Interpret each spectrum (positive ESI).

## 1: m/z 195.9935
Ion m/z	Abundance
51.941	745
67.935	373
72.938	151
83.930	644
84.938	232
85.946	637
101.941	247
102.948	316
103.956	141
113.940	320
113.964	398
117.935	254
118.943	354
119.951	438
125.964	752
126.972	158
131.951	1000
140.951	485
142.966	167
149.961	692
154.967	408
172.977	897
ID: Likely inorganic or metal-containing ion. (p = 0.80). RT = 3.3 min

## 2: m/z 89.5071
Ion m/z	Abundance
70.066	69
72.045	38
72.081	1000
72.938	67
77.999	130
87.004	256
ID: Not annotated. RT = 3.2 min

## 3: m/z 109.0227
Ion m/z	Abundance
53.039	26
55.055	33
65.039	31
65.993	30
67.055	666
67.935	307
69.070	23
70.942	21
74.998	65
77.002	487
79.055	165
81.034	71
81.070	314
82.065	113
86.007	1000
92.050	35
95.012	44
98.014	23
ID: Unassigned. RT = 3.4 min

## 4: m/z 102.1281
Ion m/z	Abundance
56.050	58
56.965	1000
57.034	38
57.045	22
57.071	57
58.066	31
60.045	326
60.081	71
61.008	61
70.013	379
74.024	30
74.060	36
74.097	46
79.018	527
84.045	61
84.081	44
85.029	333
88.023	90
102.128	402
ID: Tentative composition C6H16N+. The call may need more than this one scan. Much of the strong signal is not assigned to this ion. RT = 3.6 min

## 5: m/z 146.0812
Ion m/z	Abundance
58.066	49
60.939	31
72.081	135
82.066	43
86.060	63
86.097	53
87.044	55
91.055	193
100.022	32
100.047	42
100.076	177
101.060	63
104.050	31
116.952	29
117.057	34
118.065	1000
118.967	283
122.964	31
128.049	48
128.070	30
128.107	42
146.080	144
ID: Tentative composition C6H12NO3+. RT = 3.0 min

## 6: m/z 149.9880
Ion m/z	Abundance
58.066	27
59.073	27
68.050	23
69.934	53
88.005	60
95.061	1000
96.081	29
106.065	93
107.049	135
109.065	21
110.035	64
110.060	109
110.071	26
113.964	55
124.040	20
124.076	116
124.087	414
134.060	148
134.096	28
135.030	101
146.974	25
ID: No confident match or formula. RT = 3.2 min

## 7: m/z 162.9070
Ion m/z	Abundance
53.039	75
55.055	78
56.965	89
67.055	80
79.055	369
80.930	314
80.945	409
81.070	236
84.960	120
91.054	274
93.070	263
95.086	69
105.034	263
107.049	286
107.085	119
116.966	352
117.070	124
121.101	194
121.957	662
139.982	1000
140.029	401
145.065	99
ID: Unknown. RT = 3.0 min

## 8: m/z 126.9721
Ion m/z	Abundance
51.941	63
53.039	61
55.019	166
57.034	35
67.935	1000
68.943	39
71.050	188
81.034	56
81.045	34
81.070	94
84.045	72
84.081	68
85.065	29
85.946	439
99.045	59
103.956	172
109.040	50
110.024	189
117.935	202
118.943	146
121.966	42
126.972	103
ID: Likely chromium adduct ion: CrC2H5NO2+. (p = 0.88). RT = 3.1 min

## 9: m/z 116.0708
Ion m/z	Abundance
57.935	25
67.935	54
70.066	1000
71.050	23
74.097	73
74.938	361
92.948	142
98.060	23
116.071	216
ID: [M+H]+ of C5H9NO2; probably Proline, O=C(O)C1CCCN1 or a near isomer. Class: Carboxylic acids and derivatives. (p = 0.79). RT = 3.2 min.
Possible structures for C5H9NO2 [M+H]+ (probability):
  0.39 Proline, O=C(O)C1CCCN1
  0.03 2-(prop-1-enylamino)acetic acid, CC=CNCC(=O)O
  0.58 none of these
Peak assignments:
  116.071: precursor
  70.066: C4H8N+ (loss of CH2O2)

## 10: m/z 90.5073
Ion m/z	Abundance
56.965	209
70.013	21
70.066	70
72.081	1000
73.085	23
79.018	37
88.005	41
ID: Not annotated. RT = 3.0 min

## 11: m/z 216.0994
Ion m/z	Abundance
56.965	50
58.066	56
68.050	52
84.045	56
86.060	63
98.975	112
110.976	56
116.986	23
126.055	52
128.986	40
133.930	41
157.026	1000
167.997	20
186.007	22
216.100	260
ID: Tentative composition C11H15NNaO2+. (p = 0.54). RT = 3.4 min.
Peak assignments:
  216.100: precursor
  157.026: C8H6NaO2+ (loss of C3H9N)
  126.055: C6H8NO2+ (loss of C5H7Na)
  86.060: C4H8NO+
  84.045: C4H6NO+
  68.050: C4H6N+
  58.066: C3H8N+

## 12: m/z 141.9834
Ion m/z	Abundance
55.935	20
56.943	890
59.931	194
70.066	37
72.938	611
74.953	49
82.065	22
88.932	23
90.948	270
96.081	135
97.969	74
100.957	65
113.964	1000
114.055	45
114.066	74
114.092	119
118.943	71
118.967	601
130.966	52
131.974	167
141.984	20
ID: Likely inorganic or metal-containing ion. (p = 0.80). RT = 3.7 min

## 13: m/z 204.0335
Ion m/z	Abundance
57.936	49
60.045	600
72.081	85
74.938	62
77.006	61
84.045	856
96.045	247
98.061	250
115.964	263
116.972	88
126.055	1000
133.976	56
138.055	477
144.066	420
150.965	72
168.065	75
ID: By mass alone: 144.066 C6H10NO3+, 138.055 C7H8NO2+, 126.055 C6H8NO2+, 98.061 C5H8NO+, 96.045 C5H6NO+, 84.045 C4H6NO+. Often a marker: 84.045 (glutamate or glutamine fragment); isomers are possible. RT = 3.0 min

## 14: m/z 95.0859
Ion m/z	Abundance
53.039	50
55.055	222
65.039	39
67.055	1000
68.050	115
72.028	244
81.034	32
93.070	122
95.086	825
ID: Tentative composition C7H11+. (p = 0.90). RT = 3.1 min.
Peak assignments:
  95.086: precursor
  67.055: C5H7+ (loss of C2H4)
  55.055: C4H7+ (loss of C3H4)
  53.039: C4H5+ (loss of C3H6)

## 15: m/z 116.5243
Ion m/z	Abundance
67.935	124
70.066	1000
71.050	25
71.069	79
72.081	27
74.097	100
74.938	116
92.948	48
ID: Unknown. RT = 3.2 min

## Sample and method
Mass spectrometer: Q Exactive Plus
Sample metadata: run type: blank; method: C8 reverse phase, positive mode ddMS2, Q Exactive Plus
Study: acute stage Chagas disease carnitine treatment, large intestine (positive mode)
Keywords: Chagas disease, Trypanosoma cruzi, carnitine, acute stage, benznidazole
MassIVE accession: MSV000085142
